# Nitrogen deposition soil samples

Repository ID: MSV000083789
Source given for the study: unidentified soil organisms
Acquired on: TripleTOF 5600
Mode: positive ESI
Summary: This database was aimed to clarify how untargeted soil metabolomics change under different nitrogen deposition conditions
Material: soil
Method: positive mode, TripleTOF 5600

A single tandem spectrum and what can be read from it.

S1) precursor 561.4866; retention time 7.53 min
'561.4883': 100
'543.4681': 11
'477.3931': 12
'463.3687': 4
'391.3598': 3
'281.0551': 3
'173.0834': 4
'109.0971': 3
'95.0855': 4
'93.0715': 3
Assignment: Tentative composition C36H65O4+. This ion alone may not settle the call.
